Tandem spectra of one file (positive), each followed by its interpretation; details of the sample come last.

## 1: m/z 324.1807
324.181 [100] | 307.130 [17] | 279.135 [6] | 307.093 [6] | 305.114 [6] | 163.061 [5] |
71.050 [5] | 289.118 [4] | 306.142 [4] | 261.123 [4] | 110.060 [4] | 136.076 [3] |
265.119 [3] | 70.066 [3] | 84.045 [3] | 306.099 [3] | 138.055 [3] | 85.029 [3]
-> Ion formula probably C17H26NO5+. Eluted at 169 s.

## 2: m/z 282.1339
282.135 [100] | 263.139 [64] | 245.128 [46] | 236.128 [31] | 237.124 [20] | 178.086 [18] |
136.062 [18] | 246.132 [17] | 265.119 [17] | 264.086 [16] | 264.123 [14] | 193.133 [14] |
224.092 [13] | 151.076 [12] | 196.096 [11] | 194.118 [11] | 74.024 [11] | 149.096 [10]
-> Ion formula C14H20NO5+; adduct and structure open. This ion alone may not settle the call. Eluted at 178 s.

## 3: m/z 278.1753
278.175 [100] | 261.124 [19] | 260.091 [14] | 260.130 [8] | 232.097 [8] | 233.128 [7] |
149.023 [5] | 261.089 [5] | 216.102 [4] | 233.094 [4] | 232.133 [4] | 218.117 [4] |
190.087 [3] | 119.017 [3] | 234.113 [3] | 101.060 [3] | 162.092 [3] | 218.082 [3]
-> Ion formula probably C16H24NO3+. Eluted at 175 s.

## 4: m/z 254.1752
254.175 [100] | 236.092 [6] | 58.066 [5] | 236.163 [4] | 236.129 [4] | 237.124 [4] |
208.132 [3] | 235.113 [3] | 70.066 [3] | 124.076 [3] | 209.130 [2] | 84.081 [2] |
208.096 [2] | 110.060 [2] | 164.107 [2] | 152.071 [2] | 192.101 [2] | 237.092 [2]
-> Ion formula probably C14H24NO3+. Eluted at 164 s.

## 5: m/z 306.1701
306.171 [100] precursor | 289.119 [12] | 274.144 [5] C16H20NO3+ | 84.045 [4] C4H6NO+ | 261.123 [4] | 96.081 [4] C6H10N+ |
245.130 [4] | 126.055 [3] C6H8NO2+ | 289.155 [3] | 263.140 [3] | 84.082 [3] C5H10N+ | 275.103 [2] |
98.061 [2] C5H8NO+ | 246.112 [2] | 124.076 [2] C7H10NO+ | 288.127 [2] | 247.109 [2] | 288.161 [2] C17H22NO3+
-> Ion formula probably C17H24NO4+. A better scan would help confirm this. Eluted at 177 s.

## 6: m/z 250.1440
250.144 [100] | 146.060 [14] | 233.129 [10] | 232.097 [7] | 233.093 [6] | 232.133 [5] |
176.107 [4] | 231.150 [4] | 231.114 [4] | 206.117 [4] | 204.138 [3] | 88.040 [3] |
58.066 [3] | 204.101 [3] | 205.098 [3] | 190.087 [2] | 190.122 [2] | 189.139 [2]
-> Ion formula C14H20NO3+; adduct and structure open. Eluted at 179 s.

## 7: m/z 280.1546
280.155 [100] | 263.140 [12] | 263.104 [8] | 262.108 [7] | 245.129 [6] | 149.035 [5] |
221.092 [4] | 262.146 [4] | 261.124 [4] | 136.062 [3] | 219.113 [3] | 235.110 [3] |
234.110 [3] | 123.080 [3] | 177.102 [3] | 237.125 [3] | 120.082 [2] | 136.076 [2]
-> Ion formula probably C15H22NO4+. Eluted at 170 s.

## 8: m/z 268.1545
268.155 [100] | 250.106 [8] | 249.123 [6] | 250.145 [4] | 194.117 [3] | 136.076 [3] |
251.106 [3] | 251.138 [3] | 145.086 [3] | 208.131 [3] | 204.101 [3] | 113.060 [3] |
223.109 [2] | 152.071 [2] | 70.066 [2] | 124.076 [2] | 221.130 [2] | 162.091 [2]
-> Ion formula probably C14H22NO4+. Eluted at 170 s.

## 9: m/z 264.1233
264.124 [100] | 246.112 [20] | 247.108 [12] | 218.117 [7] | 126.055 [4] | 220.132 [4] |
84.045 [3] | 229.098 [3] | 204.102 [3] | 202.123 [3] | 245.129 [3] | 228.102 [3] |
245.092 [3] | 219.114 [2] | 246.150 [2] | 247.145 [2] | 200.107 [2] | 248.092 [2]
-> C14H18NO4+; most likely C14H17NO4 as [M+H]+. No structure assigned. Eluted at 165 s.

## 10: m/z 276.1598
276.161 [100] precursor | 259.108 [10] | 231.114 [8] | 84.045 [4] C4H6NO+ | 232.132 [3] | 72.045 [3] C3H6NO+ |
259.144 [3] | 258.149 [3] C16H20NO2+ | 257.129 [3] | 126.055 [3] C6H8NO2+ | 230.116 [3] | 83.050 [2] C5H7O+ |
99.045 [2] C5H7O2+ | 184.097 [2] C9H14NO3+ | 110.060 [2] C6H8NO+ | 98.061 [2] C5H8NO+ | 70.066 [2] C4H8N+ | 136.076 [2] C8H10NO+
-> Ion formula probably C16H22NO3+. Eluted at 173 s.

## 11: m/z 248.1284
248.129 [100] precursor | 86.097 [7] C5H12N+ | 231.150 [7] | 231.113 [7] | 203.118 [6] | 216.087 [5] |
230.118 [4] C14H16NO2+ | 134.081 [3] C5H12NO3+ | 231.077 [3] | 116.107 [3] C6H14NO+ | 174.076 [3] | 202.123 [3] C13H16NO+ |
116.071 [2] C5H10NO2+ | 188.093 [2] | 204.102 [2] C12H14NO2+ | 157.050 [2] | 230.155 [2] | 96.045 [2] C5H6NO+
-> Ion formula probably C14H18NO3+. Eluted at 167 s.

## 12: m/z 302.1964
102.092 [100] C5H12NO+ | 302.198 [54] precursor | 123.117 [30] C9H15+ | 81.071 [8] C6H9+ | 62.061 [8] C2H8NO+ | 86.097 [7] C5H12N+ |
84.082 [5] C5H10N+ | 128.107 [5] C7H14NO+
-> Tentatively CC1(C)CC(OC(=O)CCC(=O)O)CC(C)(C)N1CCO (C15H27NO5, [M+H]+). Eluted at 174 s.
Possible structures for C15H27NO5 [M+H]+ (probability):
- CC1(C)CC(OC(=O)CCC(=O)O)CC(C)(C)N1CCO (0.62)
- CC1(C)CC(O)CC(C)(C)N1CCOC(=O)CCC(=O)O (0.05)
- CCON1C(C)(C)CC(OC(=O)CCC(=O)O)CC1(C)C (0.04)
- CC(O)N1C(C)(C)CC(OC(=O)CCC(=O)O)CC1(C)C (0.03)
- other (0.26)

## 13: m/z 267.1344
267.135 [100] precursor | 249.123 [27] C13H17N2O3+ | 231.114 [11] C13H15N2O2+ | 250.106 [11] | 162.078 [10] | 221.129 [8] C12H17N2O2+ |
74.061 [8] C3H8NO+ | 179.082 [7] C9H11N2O2+ | 136.062 [7] C4H10NO4+ | 204.102 [6] C12H14NO2+ | 206.117 [6] C12H16NO2+ | 249.089 [6] |
188.057 [6] | 164.144 [6] C11H18N+ | 222.112 [6] | 206.066 [5] | 205.135 [5] C12H17N2O+ | 250.147 [5]
-> Ion formula probably C13H19N2O4+. Eluted at 178 s.

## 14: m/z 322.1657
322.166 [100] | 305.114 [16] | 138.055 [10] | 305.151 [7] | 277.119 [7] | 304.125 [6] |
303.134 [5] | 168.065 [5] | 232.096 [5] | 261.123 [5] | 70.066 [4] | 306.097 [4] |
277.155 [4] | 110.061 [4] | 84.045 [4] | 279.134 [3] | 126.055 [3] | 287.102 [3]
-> Ion formula probably C17H24NO5+. The call may need more than this one scan. Eluted at 174 s.

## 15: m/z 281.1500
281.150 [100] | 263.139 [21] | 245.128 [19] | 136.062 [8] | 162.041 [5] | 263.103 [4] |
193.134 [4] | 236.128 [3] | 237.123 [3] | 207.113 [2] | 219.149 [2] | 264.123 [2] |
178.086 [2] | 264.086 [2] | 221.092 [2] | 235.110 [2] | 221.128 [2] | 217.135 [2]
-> Ion formula probably C14H21N2O4+. Eluted at 179 s.

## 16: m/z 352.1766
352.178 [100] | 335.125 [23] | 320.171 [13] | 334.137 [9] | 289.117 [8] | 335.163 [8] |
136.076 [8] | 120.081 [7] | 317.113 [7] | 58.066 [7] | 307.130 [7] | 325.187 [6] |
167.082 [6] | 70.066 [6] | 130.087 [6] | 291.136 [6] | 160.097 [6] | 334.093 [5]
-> Fragments with one fitting formula: 160.097 C7H14NO3+, 130.087 C6H12NO2+, 120.081 C8H10N+. Often a marker: 120.081 (phenylalanine immonium); isomers are possible. Formula: undetermined. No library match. Eluted at 177 s.

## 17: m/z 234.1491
234.148 [100] precursor | 217.097 [9] | 188.107 [7] C12H14NO+ | 216.101 [3] | 190.122 [2] C12H16NO+ | 216.138 [2] |
113.060 [2] C6H9O2+ | 217.133 [2] | 191.118 [1] | 142.086 [1] C7H12NO2+ | 120.081 [1] C8H10N+ | 206.118 [1] C12H16NO2+ |
181.097 [1] | 74.061 [1] C3H8NO+ | 72.082 [1] C4H10N+ | 162.091 [1] C10H12NO+ | 189.103 [1] | 164.073 [1]
-> Ion formula C14H20NO2+; adduct and structure open. Eluted at 174 s.

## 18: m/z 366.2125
174.113 [100] C8H16NO3+ | 349.140 [42] | 349.102 [31] | 88.076 [27] C4H10NO+ | 84.045 [22] C4H6NO+ | 138.055 [20] C7H8NO2+ |
111.044 [19] C6H7O2+ | 348.107 [18] | 348.153 [17] | 321.109 [17] | 112.076 [16] C6H10NO+ | 98.061 [16] C5H8NO+ |
110.060 [15] C6H8NO+ | 128.071 [15] C6H10NO2+ | 120.081 [15] C8H10N+ | 132.102 [15] C6H14NO2+ | 118.087 [14] C5H12NO2+ | 126.055 [14] C6H8NO2+
-> C16H32NO8+; most likely C16H31NO8 as [M+H]+. No structure assigned. Eluted at 177 s.

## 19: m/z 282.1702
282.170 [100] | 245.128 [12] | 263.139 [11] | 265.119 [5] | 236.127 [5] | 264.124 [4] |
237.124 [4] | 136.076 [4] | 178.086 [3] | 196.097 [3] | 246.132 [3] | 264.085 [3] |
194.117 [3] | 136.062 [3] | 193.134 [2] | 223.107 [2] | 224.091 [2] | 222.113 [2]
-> Ion formula probably C15H24NO4+. Eluted at 180 s.

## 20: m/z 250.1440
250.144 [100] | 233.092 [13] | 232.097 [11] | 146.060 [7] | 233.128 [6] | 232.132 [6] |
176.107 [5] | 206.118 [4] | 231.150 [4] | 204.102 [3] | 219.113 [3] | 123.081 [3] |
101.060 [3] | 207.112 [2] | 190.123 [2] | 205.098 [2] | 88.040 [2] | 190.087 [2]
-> Ion formula C14H20NO3+; adduct and structure open. Eluted at 168 s.

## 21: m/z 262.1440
262.144 [100] precursor | 245.093 [4] | 111.044 [4] C6H7O2+ | 86.097 [3] C5H12N+ | 245.129 [3] | 244.134 [3] C15H18NO2+ |
216.103 [3] C13H14NO2+ | 217.098 [2] | 218.117 [2] | 217.133 [2] | 125.060 [2] C7H9O2+ | 216.138 [2] C14H18NO+ |
219.113 [2] | 95.050 [2] C6H7O+ | 102.055 [1] C4H8NO2+ | 84.045 [1] C4H6NO+ | 188.092 [1] | 244.098 [1]
-> Ion formula probably C15H20NO3+. Eluted at 165 s.

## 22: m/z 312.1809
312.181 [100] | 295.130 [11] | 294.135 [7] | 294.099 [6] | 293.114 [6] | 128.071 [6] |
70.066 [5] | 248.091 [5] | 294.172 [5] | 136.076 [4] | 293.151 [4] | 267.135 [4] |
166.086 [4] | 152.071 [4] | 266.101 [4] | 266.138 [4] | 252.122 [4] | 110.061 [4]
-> Ion formula probably C16H26NO5+. This ion alone may not settle the call. Eluted at 175 s.

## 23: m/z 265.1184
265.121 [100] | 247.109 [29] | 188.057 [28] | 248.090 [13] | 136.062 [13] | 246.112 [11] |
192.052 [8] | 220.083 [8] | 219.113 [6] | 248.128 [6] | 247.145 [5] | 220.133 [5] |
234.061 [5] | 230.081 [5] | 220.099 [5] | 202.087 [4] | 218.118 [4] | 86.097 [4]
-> C13H17N2O4+; most likely C13H16N2O4 as [M+H]+. No structure assigned. Eluted at 164 s.

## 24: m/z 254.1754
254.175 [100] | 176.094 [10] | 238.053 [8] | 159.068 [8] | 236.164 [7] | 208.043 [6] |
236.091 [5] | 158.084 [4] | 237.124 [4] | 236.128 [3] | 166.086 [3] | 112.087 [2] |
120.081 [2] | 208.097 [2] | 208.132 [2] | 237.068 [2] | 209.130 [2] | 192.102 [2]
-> Ion formula C14H24NO3+; adduct and structure open. A better scan would help confirm this. Eluted at 175 s.

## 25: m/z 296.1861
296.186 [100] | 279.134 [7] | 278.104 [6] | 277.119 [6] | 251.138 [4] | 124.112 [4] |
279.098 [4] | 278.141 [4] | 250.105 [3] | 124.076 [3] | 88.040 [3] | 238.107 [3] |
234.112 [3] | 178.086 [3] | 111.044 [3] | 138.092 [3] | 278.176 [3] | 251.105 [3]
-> Ion formula probably C16H26NO4+. This ion alone may not settle the call. Eluted at 178 s.

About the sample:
Listed for the study as a whole: Synechococcus, environmental samples
Instrument: Q Exactive
Material: marine DOM
Method: Neg mode, MS1
Data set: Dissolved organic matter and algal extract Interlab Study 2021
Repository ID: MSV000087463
